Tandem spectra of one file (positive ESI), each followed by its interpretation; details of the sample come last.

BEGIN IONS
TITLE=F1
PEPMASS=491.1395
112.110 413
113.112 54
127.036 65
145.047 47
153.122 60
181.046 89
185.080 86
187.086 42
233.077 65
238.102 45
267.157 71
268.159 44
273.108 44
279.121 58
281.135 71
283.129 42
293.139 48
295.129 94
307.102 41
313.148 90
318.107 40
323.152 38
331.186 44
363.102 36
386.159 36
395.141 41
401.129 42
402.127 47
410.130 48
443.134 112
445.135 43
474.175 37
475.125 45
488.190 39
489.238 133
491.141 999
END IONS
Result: Neutral losses: CH2O2 to 445.135, CH4S to 443.134. Small ions: 112.110 C7H14N+. Retention time: 155 s.

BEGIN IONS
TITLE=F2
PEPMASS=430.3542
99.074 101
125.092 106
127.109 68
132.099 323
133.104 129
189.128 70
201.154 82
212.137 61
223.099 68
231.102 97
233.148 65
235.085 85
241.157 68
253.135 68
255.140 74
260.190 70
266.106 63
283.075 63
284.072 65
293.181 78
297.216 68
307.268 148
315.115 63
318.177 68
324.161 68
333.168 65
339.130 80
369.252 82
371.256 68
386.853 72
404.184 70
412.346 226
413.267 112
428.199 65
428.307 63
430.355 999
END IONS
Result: No confident match or formula. Retention time: 234 s.

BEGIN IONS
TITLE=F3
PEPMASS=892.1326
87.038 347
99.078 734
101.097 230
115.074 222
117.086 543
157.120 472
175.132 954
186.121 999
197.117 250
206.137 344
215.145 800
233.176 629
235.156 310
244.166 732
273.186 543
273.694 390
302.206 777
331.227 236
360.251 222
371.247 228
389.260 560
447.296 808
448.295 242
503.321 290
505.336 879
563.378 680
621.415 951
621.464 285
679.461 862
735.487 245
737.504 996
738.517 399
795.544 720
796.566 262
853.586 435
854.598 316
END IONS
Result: Small ions: 101.097 C6H13O+. Retention time: 418 s.

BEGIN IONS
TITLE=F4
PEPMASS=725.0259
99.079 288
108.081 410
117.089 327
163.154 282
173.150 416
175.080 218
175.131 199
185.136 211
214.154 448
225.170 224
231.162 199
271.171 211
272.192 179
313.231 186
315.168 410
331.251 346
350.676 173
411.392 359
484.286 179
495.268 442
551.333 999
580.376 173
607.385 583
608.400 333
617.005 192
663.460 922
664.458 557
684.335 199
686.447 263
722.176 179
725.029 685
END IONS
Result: Small ions: 163.154 C6H19N4O+, 108.081 C7H10N+. Retention time: 421 s.

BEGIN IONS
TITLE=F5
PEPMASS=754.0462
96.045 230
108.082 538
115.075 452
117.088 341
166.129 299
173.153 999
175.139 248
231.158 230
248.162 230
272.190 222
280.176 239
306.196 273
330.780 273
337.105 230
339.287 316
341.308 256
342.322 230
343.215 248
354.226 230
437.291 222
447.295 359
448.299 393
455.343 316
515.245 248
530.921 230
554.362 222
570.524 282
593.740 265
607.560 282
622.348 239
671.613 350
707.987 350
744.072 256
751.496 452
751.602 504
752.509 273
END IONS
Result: Small ions: 108.082 C7H10N+, 96.045 C5H6NO+. Retention time: 432 s.

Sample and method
Species: Homo sapiens
Instrument: maXis
Clinical group: healthy
Material: skin
Study: DrugMetabolism
